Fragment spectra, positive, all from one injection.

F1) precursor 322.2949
{151.097, 100} C6H15O4+
{89.060, 99}
{133.086, 19}
{57.070, 18} C4H9+
{71.086, 17} C5H11+
{85.101, 15} C6H13+
{305.267, 10} C17H37O4+
{299.061, 10}
{252.912, 8}
{107.070, 7} C4H11O3+
-> [M+NH4]+ of C17H36O4; a weak lead is 2-[2-(2-undecoxyethoxy)ethoxy]ethanol, CCCCCCCCCCCOCCOCCOCCO or something close to it. Likely class: Organooxygen compounds. RT 404 s.
Chance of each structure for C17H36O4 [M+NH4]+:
  2-[2-(2-undecoxyethoxy)ethoxy]ethanol, CCCCCCCCCCCOCCOCCOCCO: 0.42
  none of these: 0.58

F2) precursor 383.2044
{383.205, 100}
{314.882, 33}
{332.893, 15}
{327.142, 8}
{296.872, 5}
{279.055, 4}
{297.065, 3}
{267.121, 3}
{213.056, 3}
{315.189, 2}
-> Best ion formula, uncertain: C18H32NaO7+. The call may need more than this one scan. RT 404 s.

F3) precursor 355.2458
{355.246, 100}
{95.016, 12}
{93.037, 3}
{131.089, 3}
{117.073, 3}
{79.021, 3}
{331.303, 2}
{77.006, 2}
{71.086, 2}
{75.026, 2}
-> Composition C18H36NaO5+; not identified further. This ion alone may not settle the call. RT 405 s.

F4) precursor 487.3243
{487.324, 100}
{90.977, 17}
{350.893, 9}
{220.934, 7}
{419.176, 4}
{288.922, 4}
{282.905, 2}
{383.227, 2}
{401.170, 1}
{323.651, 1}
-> Best ion formula, uncertain: C24H48NaO8+. This ion alone may not settle the call. RT 405 s.

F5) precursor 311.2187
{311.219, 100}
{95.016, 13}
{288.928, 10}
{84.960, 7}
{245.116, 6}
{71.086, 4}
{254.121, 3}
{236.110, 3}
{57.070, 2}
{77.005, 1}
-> Fragments with one fitting formula: 71.086 C5H11+, 57.070 C4H9+. RT 406 s.

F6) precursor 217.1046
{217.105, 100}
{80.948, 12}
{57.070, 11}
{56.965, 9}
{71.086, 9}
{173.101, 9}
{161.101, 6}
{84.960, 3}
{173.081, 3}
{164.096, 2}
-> Fragments with one fitting formula: 71.086 C5H11+, 57.070 C4H9+. RT 406 s.

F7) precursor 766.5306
{89.060, 100} C4H9O2+
{133.086, 60} C6H13O3+
{71.086, 34} C5H11+
{87.044, 29} C4H7O2+
{85.101, 25} C6H13+
{291.230, 19} C19H31O2+
{177.112, 10} C8H17O4+
{247.206, 10} C17H27O+
{616.116, 8}
{57.070, 7} C4H9+
-> [M+NH4]+ of C39H72O13; a weak lead is CCCCCCCCCc1ccc(OCCOCCOCCOCCOCCOCCOCCOCCOCCOCCOCCOCCO)cc1 or something close to it. Likely class: Phenol ethers. RT 407 s.
Chance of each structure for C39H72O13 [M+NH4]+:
  CCCCCCCCCc1ccc(OCCOCCOCCOCCOCCOCCOCCOCCOCCOCCOCCOCCO)cc1: 0.34
  CCCCCCC(C)(C)c1ccc(OCCOCCOCCOCCOCCOCCOCCOCCOCCOCCOCCOCCO)cc1: 0.10
  CCC(C)CCC(CC)c1ccc(OCCOCCOCCOCCOCCOCCOCCOCCOCCOCCOCCOCCO)cc1: 0.06
  CCCCC(CCCC)c1ccc(OCCOCCOCCOCCOCCOCCOCCOCCOCCOCCOCCOCCO)cc1: 0.03
  none of these: 0.47

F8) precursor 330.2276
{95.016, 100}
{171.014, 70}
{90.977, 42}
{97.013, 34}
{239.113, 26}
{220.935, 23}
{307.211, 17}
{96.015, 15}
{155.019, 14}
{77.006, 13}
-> Best ion formula, uncertain: C17H32NO5+. The call may need more than this one scan. Some main peaks are unassigned, so the spectrum may be mixed. RT 407 s.

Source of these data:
Acquired on: Q Exactive
Study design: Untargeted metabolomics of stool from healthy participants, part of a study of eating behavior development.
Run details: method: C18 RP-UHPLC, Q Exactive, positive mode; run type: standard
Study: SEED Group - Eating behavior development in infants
